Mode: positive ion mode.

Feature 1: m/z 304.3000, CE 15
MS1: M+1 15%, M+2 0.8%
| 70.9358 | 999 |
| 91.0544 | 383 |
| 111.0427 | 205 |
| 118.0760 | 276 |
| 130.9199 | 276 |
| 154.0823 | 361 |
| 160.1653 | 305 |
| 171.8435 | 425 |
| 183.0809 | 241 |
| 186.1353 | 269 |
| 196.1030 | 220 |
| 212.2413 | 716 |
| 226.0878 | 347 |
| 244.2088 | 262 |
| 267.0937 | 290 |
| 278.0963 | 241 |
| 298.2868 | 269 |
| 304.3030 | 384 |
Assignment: Composition C21H38N+; not identified further. This scan alone may not settle the call. Much of the strong signal is not assigned to this ion. RT 28.8 min.

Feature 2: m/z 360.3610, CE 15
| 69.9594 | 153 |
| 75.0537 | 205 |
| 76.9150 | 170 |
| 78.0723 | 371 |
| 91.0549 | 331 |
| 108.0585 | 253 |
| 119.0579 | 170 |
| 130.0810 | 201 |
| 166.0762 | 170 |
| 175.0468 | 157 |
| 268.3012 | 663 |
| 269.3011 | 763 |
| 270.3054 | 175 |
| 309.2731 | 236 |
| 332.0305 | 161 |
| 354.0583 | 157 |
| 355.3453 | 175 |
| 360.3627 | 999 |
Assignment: Best ion formula, uncertain: C25H46N+. Much of the strong signal is not assigned to this ion. RT 27.9 min.

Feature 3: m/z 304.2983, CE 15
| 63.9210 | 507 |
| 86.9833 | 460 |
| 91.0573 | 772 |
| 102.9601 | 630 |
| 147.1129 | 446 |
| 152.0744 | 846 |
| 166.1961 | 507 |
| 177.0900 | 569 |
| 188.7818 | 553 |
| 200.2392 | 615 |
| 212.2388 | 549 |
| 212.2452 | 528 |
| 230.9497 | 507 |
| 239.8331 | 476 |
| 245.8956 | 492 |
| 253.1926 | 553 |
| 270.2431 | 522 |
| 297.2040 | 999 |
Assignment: Best ion formula, uncertain: C21H38N+. This scan alone may not settle the call. Much of the strong signal is not assigned to this ion. RT 27.8 min.

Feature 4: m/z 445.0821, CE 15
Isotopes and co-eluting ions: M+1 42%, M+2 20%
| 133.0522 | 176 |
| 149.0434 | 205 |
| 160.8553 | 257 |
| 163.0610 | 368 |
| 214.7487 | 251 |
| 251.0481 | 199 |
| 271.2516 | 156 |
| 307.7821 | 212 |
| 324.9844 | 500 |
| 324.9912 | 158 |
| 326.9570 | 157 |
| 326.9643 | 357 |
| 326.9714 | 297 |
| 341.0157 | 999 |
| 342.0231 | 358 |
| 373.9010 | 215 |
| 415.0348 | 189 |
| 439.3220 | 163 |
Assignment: Candidate ion formulas, none certain: C22H16F3N2O3S+ (score 0.44, explains 69%). RT 29.1 min.

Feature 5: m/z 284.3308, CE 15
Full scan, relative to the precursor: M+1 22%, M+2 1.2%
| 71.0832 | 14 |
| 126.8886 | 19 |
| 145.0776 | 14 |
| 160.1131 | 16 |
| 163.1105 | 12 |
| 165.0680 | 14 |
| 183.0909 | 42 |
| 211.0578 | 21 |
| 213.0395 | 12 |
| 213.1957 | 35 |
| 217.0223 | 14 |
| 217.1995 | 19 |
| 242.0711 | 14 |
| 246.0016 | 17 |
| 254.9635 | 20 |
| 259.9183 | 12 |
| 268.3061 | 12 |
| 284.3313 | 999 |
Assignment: No annotation. RT 26.7 min.

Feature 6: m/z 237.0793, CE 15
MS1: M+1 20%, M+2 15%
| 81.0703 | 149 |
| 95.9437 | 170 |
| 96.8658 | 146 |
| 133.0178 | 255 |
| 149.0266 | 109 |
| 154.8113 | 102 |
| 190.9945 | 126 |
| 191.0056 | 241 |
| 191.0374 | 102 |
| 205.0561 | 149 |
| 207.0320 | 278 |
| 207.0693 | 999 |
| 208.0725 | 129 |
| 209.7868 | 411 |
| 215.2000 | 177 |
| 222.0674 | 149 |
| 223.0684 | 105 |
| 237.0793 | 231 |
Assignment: Mass differences fit CH2O to 207.0693, C2H6O to 191.0374. Low-mass fragments fit 81.0703 C6H9+. RT 29.1 min.

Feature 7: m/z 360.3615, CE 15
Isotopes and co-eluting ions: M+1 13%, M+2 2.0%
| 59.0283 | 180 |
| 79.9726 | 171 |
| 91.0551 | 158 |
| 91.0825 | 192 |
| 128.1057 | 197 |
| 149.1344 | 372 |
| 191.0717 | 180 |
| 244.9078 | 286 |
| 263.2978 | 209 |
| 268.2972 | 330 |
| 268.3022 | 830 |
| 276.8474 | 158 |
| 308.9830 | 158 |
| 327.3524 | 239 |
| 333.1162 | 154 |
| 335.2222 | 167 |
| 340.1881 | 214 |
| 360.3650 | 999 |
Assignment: Best ion formula, uncertain: C25H46N+. The call may need more than this one scan. Much of the strong signal is not assigned to this ion. RT 28.6 min.

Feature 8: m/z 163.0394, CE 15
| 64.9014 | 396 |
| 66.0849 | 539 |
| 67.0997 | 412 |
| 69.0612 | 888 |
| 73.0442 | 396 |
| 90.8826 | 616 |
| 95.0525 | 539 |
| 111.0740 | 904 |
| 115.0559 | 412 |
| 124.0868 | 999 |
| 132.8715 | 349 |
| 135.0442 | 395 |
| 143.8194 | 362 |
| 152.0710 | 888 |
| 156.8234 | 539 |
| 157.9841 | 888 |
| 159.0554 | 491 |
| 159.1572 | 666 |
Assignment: Mass differences fit CO to 135.0442. RT 27.2 min.

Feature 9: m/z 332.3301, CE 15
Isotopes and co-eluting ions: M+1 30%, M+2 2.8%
| 65.0325 | 141 |
| 91.0550 | 330 | C7H7+
| 118.0998 | 49 |
| 184.0255 | 51 |
| 199.0682 | 85 |
| 209.0987 | 58 |
| 214.8187 | 51 |
| 215.9246 | 100 |
| 237.1082 | 55 |
| 240.2694 | 999 | C16H34N+
| 256.9190 | 62 |
| 290.0638 | 70 |
| 297.7256 | 52 |
| 308.8041 | 55 |
| 313.6970 | 70 |
| 319.9683 | 77 |
| 323.0381 | 117 |
| 332.3282 | 748 | precursor
Assignment: Tentatively Benzyl-dimethyl-tetradecylammonium, CCCCCCCCCCCCCC[N+](C)(C)Cc1ccccc1 or a related isomer (C23H42N, [M]+). Class: Benzene and substituted derivatives. Confidence 0.62. RT 27.2 min.
Possible structures (probability): Benzyl-dimethyl-tetradecylammonium, CCCCCCCCCCCCCC[N+](C)(C)Cc1ccccc1 as [M]+, p=0.62; N-benzylhexadecan-1-amine, CCCCCCCCCCCCCCCCNCc1ccccc1 as [M+H]+, p=0.06; Piptamine(antibiotic), CCCCCCCCCCCCCCCN(C)Cc1ccccc1 as [M+H]+, p=0.04; something else, p=0.28

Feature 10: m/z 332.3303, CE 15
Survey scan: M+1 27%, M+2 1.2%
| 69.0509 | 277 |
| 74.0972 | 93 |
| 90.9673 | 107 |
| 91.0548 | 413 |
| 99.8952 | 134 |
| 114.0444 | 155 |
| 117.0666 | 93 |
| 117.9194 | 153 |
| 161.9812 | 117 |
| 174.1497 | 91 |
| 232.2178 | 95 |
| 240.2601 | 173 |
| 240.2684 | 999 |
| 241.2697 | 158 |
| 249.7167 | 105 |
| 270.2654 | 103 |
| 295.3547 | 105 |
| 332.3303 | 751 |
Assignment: Tentatively Benzyl-dimethyl-tetradecylammonium, CCCCCCCCCCCCCC[N+](C)(C)Cc1ccccc1 or a related isomer (C23H42N, [M]+). RT 27.8 min.

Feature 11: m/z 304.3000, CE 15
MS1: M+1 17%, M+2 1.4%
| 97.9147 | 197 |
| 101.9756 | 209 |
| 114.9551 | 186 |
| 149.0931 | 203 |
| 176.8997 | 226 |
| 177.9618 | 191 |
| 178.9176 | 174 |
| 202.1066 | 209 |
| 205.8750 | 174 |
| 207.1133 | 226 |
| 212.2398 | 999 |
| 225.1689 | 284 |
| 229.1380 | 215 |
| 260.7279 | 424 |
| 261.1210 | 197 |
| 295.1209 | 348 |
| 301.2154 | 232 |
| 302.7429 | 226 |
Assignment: Best ion formula, uncertain: C21H38N+. Much of the strong signal is not assigned to this ion. RT 26.6 min.

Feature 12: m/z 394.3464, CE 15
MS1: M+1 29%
| 94.0672 | 27 |
| 106.0662 | 145 | C7H8N+
| 134.0966 | 385 | C9H12N+
| 135.0973 | 21 |
| 135.1014 | 47 |
| 189.8191 | 22 |
| 247.1322 | 19 |
| 250.1544 | 31 |
| 282.2303 | 17 |
| 322.2525 | 145 | C23H32N+
| 323.2521 | 18 |
| 323.2681 | 26 |
| 324.2667 | 18 | C23H34N+
| 331.9778 | 20 |
| 336.2701 | 22 | C24H34N+
| 365.3905 | 18 |
| 386.0450 | 22 |
| 394.3463 | 999 | precursor
Assignment: C28H44N+; most likely C28H43N as [M+H]+. No structure assigned. Class: Benzene and substituted derivatives. Confidence 0.88. RT 28.5 min.
Possible structures for C28H43N [M+H]+ (probability): DODPA, CC(C)(C)CC(C)(C)c1ccc(Nc2ccc(C(C)(C)CC(C)(C)C)cc2)cc1, p=0.30; CCC(C)CC(C)(C)c1ccc(Nc2ccc(C(C)(C)CC(C)(C)C)cc2)cc1, p=0.05; something else, p=0.65

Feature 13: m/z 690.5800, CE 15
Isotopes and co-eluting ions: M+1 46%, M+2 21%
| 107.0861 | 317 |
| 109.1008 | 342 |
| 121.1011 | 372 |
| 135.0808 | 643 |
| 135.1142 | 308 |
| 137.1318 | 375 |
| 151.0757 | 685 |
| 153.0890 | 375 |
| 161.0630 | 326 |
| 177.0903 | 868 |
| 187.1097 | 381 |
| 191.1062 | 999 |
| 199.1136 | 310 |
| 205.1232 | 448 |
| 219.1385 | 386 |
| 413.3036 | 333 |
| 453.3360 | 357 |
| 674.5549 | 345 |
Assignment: Low-mass fragments fit 107.0861 C8H11+. RT 28.2 min.

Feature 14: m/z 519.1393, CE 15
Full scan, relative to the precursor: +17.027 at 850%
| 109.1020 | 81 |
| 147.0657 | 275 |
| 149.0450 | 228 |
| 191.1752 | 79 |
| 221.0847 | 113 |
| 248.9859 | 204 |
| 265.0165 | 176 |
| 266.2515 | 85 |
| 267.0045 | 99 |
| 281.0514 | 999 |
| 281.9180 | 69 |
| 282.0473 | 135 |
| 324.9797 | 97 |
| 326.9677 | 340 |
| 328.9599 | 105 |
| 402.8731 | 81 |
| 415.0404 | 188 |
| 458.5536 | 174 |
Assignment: Low-mass fragments fit 109.1020 C8H13+. RT 29.0 min.

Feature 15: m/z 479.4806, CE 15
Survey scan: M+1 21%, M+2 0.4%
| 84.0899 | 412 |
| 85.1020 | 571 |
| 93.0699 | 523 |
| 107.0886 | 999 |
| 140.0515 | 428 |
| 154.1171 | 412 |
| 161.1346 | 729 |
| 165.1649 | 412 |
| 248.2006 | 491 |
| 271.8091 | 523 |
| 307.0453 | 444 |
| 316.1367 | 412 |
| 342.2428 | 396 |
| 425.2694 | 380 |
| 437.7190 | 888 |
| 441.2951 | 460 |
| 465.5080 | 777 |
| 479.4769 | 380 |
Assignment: Low-mass fragments fit 165.1649 C12H21+, 85.1020 C6H13+. RT 26.9 min.

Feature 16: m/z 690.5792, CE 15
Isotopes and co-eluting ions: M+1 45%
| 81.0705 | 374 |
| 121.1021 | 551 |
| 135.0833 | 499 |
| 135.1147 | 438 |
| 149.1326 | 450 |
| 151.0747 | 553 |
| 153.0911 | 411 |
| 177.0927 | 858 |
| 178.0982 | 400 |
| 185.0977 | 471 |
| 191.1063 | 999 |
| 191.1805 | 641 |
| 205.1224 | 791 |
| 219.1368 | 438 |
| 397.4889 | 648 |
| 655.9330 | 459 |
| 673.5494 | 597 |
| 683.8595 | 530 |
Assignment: Mass differences fit NH3 to 673.5494. Low-mass fragments fit 149.1326 C11H17+, 121.1021 C9H13+, 81.0705 C6H9+. RT 27.3 min.

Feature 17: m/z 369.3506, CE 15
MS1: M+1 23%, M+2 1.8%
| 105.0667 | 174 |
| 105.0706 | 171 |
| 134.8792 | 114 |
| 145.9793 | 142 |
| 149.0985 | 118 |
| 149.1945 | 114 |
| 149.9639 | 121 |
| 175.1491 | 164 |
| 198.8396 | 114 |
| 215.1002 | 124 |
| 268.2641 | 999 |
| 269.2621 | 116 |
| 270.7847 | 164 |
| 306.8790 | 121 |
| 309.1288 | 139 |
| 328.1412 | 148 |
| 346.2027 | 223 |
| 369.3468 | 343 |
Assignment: Candidate ion formulas, none certain: C22H45N2O2+ (score 0.11, explains 36%). RT 28.1 min.

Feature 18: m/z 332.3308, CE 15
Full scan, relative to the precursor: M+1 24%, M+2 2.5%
| 91.0546 | 516 | C7H7+
| 120.9031 | 80 |
| 147.1145 | 56 | C11H15+
| 150.0596 | 88 |
| 157.1261 | 70 |
| 159.9891 | 53 |
| 173.8354 | 76 |
| 212.8540 | 68 |
| 214.0367 | 70 |
| 232.2515 | 158 |
| 233.7636 | 76 |
| 240.2676 | 760 | C16H34N+
| 278.8669 | 104 |
| 290.2467 | 70 |
| 296.3018 | 112 |
| 311.9028 | 53 |
| 326.3915 | 63 |
| 332.3294 | 999 | precursor
Assignment: Tentatively Benzyl-dimethyl-tetradecylammonium, CCCCCCCCCCCCCC[N+](C)(C)Cc1ccccc1 or a related isomer (C23H42N, [M]+). Confidence 0.62. RT 29.0 min.
Possible structures (probability): Benzyl-dimethyl-tetradecylammonium, CCCCCCCCCCCCCC[N+](C)(C)Cc1ccccc1 as [M]+, p=0.62; Piptamine(antibiotic), CCCCCCCCCCCCCCCN(C)Cc1ccccc1 as [M+H]+, p=0.04; N-benzylhexadecan-1-amine, CCCCCCCCCCCCCCCCNCc1ccccc1 as [M+H]+, p=0.03; something else, p=0.31

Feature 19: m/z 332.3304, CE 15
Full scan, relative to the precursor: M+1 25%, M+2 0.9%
| 51.0624 | 120 |
| 66.0419 | 81 |
| 83.0771 | 86 |
| 91.0533 | 413 | C7H7+
| 107.0854 | 92 | C8H11+
| 123.0779 | 152 |
| 167.9723 | 105 |
| 179.1100 | 84 |
| 198.1222 | 102 |
| 218.9321 | 112 |
| 240.2669 | 999 | C16H34N+
| 241.2697 | 186 |
| 248.0671 | 94 |
| 265.7089 | 112 |
| 315.9423 | 92 |
| 327.3306 | 112 |
| 330.0448 | 84 |
| 332.3280 | 874 | precursor
Assignment: Tentatively Benzyl-dimethyl-tetradecylammonium, CCCCCCCCCCCCCC[N+](C)(C)Cc1ccccc1 or a related isomer (C23H42N, [M]+). Confidence 0.62. RT 26.7 min.
Possible structures (probability): Benzyl-dimethyl-tetradecylammonium, CCCCCCCCCCCCCC[N+](C)(C)Cc1ccccc1 as [M]+, p=0.62; N-benzylhexadecan-1-amine, CCCCCCCCCCCCCCCCNCc1ccccc1 as [M+H]+, p=0.08; Piptamine(antibiotic), CCCCCCCCCCCCCCCN(C)Cc1ccccc1 as [M+H]+, p=0.06; something else, p=0.24

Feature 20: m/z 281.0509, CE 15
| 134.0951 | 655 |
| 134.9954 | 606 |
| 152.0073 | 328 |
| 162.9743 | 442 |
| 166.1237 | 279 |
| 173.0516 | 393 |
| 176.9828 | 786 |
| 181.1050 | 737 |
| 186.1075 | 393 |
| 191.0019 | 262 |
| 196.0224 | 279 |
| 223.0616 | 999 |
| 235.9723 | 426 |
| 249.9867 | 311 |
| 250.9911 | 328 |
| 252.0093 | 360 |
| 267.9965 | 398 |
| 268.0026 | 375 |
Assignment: Mass differences fit C5H7NO3 to 152.0073. RT 29.1 min.

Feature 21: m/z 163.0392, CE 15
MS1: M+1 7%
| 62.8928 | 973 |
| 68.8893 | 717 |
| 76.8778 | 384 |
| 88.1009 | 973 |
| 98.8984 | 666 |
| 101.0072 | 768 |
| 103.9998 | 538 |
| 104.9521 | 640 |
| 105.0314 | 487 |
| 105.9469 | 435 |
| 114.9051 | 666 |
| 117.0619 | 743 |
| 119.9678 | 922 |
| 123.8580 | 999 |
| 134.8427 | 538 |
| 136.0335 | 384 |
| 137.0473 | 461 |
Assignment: Best ion formula, uncertain: C9H7O3+. This scan alone may not settle the call. Much of the strong signal is not assigned to this ion. RT 27.9 min.

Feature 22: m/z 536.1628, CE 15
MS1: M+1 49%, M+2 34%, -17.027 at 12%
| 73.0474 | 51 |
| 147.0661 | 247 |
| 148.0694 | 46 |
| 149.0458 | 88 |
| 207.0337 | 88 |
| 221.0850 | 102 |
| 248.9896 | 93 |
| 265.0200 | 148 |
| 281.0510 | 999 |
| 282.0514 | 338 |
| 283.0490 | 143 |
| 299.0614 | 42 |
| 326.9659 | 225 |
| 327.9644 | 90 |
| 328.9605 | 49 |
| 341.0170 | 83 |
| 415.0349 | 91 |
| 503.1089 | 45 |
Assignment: Likely siloxane background ion. Confidence 0.95. RT 29.0 min.

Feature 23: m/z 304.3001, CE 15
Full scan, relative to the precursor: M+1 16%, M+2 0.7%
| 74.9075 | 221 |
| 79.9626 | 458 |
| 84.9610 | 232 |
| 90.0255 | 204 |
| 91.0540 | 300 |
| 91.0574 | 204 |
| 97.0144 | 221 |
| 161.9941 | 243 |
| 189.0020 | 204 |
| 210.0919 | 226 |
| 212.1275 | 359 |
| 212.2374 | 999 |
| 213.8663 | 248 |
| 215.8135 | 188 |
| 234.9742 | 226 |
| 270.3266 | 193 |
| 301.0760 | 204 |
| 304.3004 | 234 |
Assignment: Tentatively Benzododecinium, CCCCCCCCCCCC[N+](C)(C)Cc1ccccc1 or a related isomer (C21H38N, [M]+). Much of the strong signal is not assigned to this ion. RT 27.3 min.

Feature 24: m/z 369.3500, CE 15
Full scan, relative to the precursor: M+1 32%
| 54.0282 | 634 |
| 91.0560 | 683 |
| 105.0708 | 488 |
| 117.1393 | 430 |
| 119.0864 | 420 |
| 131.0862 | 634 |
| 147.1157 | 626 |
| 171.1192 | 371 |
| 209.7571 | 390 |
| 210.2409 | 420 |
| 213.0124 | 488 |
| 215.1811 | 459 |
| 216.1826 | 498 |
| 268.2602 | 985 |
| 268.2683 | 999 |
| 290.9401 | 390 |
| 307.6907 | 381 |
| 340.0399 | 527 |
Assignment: Best ion formula, uncertain: C27H45+. The call may need more than this one scan. Much of the strong signal is not assigned to this ion. RT 27.3 min.

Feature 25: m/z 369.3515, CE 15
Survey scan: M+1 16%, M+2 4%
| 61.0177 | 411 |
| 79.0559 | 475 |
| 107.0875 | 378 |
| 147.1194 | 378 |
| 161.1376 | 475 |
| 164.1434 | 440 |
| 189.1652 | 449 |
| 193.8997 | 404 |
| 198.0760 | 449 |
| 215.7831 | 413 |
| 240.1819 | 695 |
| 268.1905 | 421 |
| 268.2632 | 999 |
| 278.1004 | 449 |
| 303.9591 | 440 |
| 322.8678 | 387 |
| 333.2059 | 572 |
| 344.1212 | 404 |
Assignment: Low-mass fragments fit 164.1434 C11H18N+. RT 28.8 min.

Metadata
Mass spectrometer: Waters SYNAPT G2-S
